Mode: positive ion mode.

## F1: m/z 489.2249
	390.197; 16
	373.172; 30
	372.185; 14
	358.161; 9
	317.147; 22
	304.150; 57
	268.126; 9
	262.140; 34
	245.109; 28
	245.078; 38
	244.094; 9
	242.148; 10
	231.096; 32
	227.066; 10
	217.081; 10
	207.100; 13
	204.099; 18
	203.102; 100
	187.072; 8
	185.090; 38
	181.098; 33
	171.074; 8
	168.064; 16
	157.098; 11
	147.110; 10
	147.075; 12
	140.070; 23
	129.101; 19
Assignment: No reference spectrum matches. Formula: undetermined. Low-mass fragments fit 147.075 C5H11N2O3+. Eluted at 3.0 min.

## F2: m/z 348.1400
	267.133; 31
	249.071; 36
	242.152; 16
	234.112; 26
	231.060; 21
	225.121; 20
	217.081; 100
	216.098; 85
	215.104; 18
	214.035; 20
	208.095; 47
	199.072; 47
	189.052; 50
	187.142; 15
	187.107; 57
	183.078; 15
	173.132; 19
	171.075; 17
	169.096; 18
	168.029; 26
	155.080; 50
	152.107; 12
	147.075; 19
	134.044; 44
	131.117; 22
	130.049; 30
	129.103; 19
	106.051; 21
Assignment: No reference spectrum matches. Candidate ion formulas, none certain: C13H22N3O8+ 0.28. Losses from the precursor: C5H8O4 to 216.098. Low-mass fragments fit 171.075 C7H11N2O3+, 147.075 C5H11N2O3+, 130.049 C5H8NO3+. Eluted at 1.4 min.

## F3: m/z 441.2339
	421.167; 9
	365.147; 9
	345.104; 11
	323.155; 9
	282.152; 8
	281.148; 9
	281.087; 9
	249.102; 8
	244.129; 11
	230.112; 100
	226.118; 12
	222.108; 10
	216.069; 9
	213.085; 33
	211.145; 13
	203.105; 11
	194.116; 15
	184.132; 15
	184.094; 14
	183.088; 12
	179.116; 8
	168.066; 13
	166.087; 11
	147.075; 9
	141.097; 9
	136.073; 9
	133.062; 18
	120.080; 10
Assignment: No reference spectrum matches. Formula: undetermined. Low-mass fragments fit 120.080 C8H10N+. Eluted at 6.6 min.

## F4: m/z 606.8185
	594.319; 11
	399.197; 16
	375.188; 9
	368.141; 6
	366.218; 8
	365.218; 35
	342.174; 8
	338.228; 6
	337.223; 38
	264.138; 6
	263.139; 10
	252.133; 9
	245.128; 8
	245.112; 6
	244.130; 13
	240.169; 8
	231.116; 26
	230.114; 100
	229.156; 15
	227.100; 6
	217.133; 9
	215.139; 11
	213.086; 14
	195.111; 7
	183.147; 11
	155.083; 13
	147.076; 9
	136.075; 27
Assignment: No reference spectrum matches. Formula: undetermined. Low-mass fragments fit 147.076 C5H11N2O3+, 136.075 C8H10NO+. Commonly read as 136.075 (tyrosine immonium), though other structures fit. Eluted at 7.1 min.

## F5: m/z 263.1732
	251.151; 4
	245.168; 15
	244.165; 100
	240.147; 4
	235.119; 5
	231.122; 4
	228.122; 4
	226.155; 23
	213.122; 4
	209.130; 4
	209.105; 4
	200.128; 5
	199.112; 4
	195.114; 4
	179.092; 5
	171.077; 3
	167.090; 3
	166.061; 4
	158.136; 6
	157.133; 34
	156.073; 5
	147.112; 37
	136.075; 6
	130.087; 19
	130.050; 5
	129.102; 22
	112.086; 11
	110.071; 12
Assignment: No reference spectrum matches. Formula: undetermined. Low-mass fragments fit 157.133 C8H17N2O+, 147.112 C6H15N2O2+, 136.075 C8H10NO+, 129.102 C6H13N2O+. Eluted at 2.0 min.

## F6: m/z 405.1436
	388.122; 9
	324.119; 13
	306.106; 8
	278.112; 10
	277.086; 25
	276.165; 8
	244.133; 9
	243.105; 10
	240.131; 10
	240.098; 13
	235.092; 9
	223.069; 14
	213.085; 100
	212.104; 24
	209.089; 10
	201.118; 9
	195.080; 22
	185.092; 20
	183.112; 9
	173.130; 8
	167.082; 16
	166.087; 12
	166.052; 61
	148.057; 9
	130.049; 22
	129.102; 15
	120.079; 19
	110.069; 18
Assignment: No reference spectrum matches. Formula: undetermined. Low-mass fragments fit 130.049 C5H8NO3+, 129.102 C6H13N2O+. Eluted at 2.7 min.

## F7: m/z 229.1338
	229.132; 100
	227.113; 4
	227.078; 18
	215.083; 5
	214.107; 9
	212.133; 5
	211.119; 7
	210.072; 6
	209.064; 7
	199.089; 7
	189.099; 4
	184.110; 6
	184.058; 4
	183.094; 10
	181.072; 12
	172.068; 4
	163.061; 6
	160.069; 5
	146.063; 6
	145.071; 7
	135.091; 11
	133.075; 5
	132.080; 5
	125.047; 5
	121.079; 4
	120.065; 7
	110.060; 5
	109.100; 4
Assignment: Tentative composition C14H17N2O+. A better scan would help confirm this. Eluted at 6.4 min.

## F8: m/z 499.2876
	499.289; 4 "precursor"
	410.200; 5 "C18H28N5O6+ (loss of C4H11NO)"
	400.218; 5 "C17H30N5O6+ (loss of C5H9NO)"
	302.155; 9
	301.149; 53 "C12H21N4O5+"
	284.120; 12 "C10H16N6O4+•"
	256.163; 5
	256.130; 5
	245.129; 12
	244.130; 100
	227.100; 11 "C8H13N5O3+•"
	226.116; 5
	218.152; 5
	199.143; 8 "C10H19N2O2+"
	198.085; 8
	183.144; 4
	171.148; 13 "C9H19N2O+"
	156.083; 6
	155.117; 4 "C8H15N2O+"
	155.080; 39 "C7H11N2O2+"
	147.077; 24
	141.100; 5
	136.075; 6 "C8H10NO+"
	130.049; 10 "C5H8NO3+"
	129.102; 10 "C6H13N2O+"
	127.086; 29 "C6H11N2O+"
	110.070; 10 "C5H8N3+"
	102.055; 6 "C4H8NO2+"
Assignment: Ion C22H39N6O7+, likely [M+H]+ of C22H38N6O7; structure open. Confidence 0.83. Eluted at 3.0 min.
Chance of each structure for C22H38N6O7 [M+H]+: CC(C)C(N)C(=O)NC(C(=O)NCC(=O)N1CCCC1C(=O)NC(CCC(N)=O)C(=O)O)C(C)C (in silico), p=17%; not listed, p=83%

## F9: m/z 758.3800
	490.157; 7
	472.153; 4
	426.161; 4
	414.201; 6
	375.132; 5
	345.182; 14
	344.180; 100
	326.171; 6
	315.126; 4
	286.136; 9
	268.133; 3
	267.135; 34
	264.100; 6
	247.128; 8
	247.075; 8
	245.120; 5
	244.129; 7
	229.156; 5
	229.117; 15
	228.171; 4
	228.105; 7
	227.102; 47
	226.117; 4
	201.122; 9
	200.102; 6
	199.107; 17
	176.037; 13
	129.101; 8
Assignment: Tentative composition C37H53N6O11+. What was isolated is the M+1 isotope of that ion. Confidence 0.70. Eluted at 6.8 min.

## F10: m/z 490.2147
	346.123; 3
	288.119; 3
	274.139; 6 "C11H20N3O5+"
	263.088; 11
	245.078; 8
	244.093; 4
	242.112; 3
	231.097; 10 "C9H15N2O5+"
	228.052; 4
	227.066; 8 "C9H11N2O5+"
	226.081; 3
	218.088; 3
	217.082; 28 "C8H13N2O5+"
	204.104; 7
	203.103; 100 "C8H15N2O4+"
	199.072; 5
	189.088; 15
	185.091; 6 "C8H13N2O3+"
	185.055; 5 "C7H9N2O4+"
	171.077; 10
	168.065; 4
	159.077; 3
	158.081; 3
	148.062; 5 "C6H6N5+"
	141.101; 3
	140.069; 10
	129.064; 4
	102.054; 3
Assignment: Tentative composition C19H32N5O10+. Confidence 0.69. Eluted at 1.3 min.

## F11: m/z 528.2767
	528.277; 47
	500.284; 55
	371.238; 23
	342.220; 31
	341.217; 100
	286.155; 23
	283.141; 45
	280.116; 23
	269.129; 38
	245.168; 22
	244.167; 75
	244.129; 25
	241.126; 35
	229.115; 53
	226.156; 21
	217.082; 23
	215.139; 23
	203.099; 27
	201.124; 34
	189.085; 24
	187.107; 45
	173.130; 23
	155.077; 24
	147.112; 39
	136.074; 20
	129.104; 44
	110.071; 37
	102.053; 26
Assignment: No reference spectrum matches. Formula: undetermined. Low-mass fragments fit 147.112 C6H15N2O2+, 110.071 C5H8N3+. Commonly read as 110.071 (histidine immonium), though other structures fit. Eluted at 2.2 min.

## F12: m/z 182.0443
	165.980; 4
	155.051; 13
	154.049; 100 "C7H8NO3+ (loss of CO)"
	147.069; 5
	146.061; 4
	138.061; 4
	137.044; 19
	136.039; 75 "C7H6NO2+ (loss of CH2O2)"
	127.056; 3
	126.054; 12 "C6H8NO2+ (loss of C2O2)"
	122.004; 3
	118.026; 5
	115.055; 4
	109.100; 3
	109.050; 7
	108.043; 51
	107.061; 4
Assignment: Tentative composition C8H8NO4+. The call may need more than this one scan. Confidence 0.81. Eluted at 6.5 min.

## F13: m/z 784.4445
	782.403; 100
	765.384; 5
	737.392; 5
	655.353; 6 "C31H51N4O11+"
	654.346; 10
	636.335; 3
	456.241; 3
	407.195; 3
	406.195; 61 "C20H28N3O6+"
	384.215; 20 "C23H30NO4+"
	366.204; 6 "C23H28NO3+"
	344.182; 5 "C16H22N7O2+"
	343.151; 8
	307.125; 6
	268.133; 4 "C17H18NO2+"
	267.133; 23 "C13H19N2O4+"
	261.125; 3
	255.110; 4
	245.115; 6 "C15H17O3+"
	244.129; 18
	233.127; 3
	230.114; 15 "C10H12N7+"
	229.154; 13 "C11H21N2O3+"
	227.102; 5
	217.080; 4 "C8H13N2O5+"
	215.138; 10 "C10H19N2O3+"
	197.129; 6
	147.076; 4 "C5H11N2O3+"
Assignment: Ion C36H62N7O12+, likely [2M+NH4]+ of C18H29N3O6; structure open. This ion alone may not settle the call. Confidence 0.88. Eluted at 6.4 min.

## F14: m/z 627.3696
	627.370; 4 "precursor"
	484.255; 4
	456.260; 2
	411.259; 6 "C20H35N4O5+"
	391.198; 11
	387.203; 8
	369.191; 8
	359.207; 3
	337.187; 3
	318.166; 5
	312.191; 6 "C15H26N3O4+"
	310.211; 2
	245.131; 8
	244.129; 100 "C10H18N3O4+"
	240.134; 7 "C11H18N3O3+"
	227.102; 7 "C10H15N2O4+"
	222.123; 3
	217.119; 8 "C10H13N6+"
	211.143; 4
	197.128; 5 "C10H17N2O2+"
	183.148; 2
	169.133; 2
	147.076; 13 "C5H11N2O3+"
	130.049; 2
	129.101; 4 "C6H13N2O+"
Assignment: [M+H]+ of C29H50N6O9; a weak lead is CCC(C)C(NC(=O)C1CCCN1C(=O)C(N)C(C)C)C(=O)NC(C(=O)N1CCCC1C(=O)NC(C(=O)O)C(C)O)C(C)O or something close to it. Confidence 0.51. Eluted at 4.0 min.
Chance of each structure for C29H50N6O9 [M+H]+: CCC(C)C(NC(=O)C1CCCN1C(=O)C(N)C(C)C)C(=O)NC(C(=O)N1CCCC1C(=O)NC(C(=O)O)C(C)O)C(C)O, p=20%; not listed, p=80%

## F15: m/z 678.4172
	440.250; 11
	436.299; 2
	435.296; 8
	427.254; 2
	407.301; 3
	337.232; 4
	336.228; 20 "C18H30N3O3+"
	245.132; 11
	244.129; 100
	240.178; 7
	239.174; 51 "C13H23N2O2+"
	229.155; 2
	227.103; 4
	213.123; 6 "C10H17N2O3+"
	212.183; 4
	211.180; 28 "C12H23N2O+"
	197.128; 6 "C10H17N2O2+"
	169.133; 10 "C9H17N2O+"
	147.076; 8 "C5H11N2O3+"
	112.111; 4 "C7H14N+"
Assignment: Tentative composition C33H56N7O8+. Confidence 0.56. Eluted at 5.0 min.

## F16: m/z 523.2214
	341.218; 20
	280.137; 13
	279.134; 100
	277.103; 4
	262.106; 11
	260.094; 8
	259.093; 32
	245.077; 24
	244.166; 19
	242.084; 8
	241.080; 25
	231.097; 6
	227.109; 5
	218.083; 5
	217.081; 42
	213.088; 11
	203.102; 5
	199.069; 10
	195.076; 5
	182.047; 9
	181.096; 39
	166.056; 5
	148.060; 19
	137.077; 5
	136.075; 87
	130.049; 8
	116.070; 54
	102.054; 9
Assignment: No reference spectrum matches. Candidate ion formulas, none certain: C18H36N4NaO12+ 0.10. Low-mass fragments fit 148.060 C5H10NO4+, 130.049 C5H8NO3+, 116.070 C5H10NO2+. Eluted at 2.9 min.

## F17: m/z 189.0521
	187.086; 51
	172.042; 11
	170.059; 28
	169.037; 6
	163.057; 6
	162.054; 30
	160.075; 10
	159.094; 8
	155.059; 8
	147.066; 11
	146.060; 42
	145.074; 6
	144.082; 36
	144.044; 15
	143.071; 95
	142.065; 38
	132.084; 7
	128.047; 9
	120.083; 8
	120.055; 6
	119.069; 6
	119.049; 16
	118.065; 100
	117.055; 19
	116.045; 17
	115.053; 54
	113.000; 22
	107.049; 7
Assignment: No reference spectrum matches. Formula: undetermined. Losses from the precursor: C2H2O3 to 115.053. Low-mass fragments fit 107.049 C7H7O+. Eluted at 5.8 min.

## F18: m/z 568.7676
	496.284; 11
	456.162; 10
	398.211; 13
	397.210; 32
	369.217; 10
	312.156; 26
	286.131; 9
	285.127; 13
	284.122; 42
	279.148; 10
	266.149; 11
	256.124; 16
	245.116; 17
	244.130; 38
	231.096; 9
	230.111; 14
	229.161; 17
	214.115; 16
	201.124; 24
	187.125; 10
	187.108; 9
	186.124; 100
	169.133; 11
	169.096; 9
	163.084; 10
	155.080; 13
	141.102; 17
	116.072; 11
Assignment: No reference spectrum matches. Formula: undetermined. Low-mass fragments fit 169.133 C9H17N2O+, 169.096 C8H13N2O2+, 141.102 C7H13N2O+. Eluted at 7.0 min.

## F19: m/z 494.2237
	494.224; 28 "precursor"
	348.157; 10
	332.163; 16
	331.162; 100
	313.150; 12 "C13H21N4O5+"
	263.174; 4 "C15H23N2O2+"
	261.122; 34 "C14H17N2O3+"
	260.122; 10 "C10H18N3O5+"
	244.093; 14 "C11H16O6+•"
	242.114; 13 "C12H18O5+•"
	234.109; 48
	233.128; 39 "C13H17N2O2+"
	224.101; 12 "C10H14N3O3+"
	216.098; 10
	214.082; 4 "C8H12N3O4+"
	203.103; 4 "C8H15N2O4+"
	186.095; 5
	185.091; 62 "C8H13N2O3+"
	167.082; 11
	157.097; 38 "C7H13N2O2+"
	156.078; 4
	147.075; 16
	145.060; 21 "C5H9N2O3+"
	137.079; 9
	136.075; 83 "C8H10NO+"
	129.101; 10 "C6H13N2O+"
	116.071; 5 "C5H10NO2+"
	110.071; 13 "C5H8N3+"
Assignment: [M+H]+ of C22H31N5O8; a weak lead is CC(NC(=O)CNC(=O)C(CO)NC(=O)C1CCCN1C(=O)C(N)Cc1ccc(O)cc1)C(=O)O or something close to it. Confidence 0.69. Eluted at 3.4 min.
Chance of each structure for C22H31N5O8 [M+H]+: CC(NC(=O)CNC(=O)C(CO)NC(=O)C1CCCN1C(=O)C(N)Cc1ccc(O)cc1)C(=O)O, p=69%; not listed, p=31%

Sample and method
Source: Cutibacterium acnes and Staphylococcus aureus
Instrument: maXis
Study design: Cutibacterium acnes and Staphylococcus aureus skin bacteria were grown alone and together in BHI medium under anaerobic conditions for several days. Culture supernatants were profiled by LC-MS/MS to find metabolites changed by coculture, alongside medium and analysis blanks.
Treatment: coculture
Extract: methanol-water (4:1)
Time: day 11
Medium: BHI broth, anaerobic
Strain: KPA171202 and JE2
Material: culture supernatant
Project: C.acnes and S.aureus BHI coculture
MassIVE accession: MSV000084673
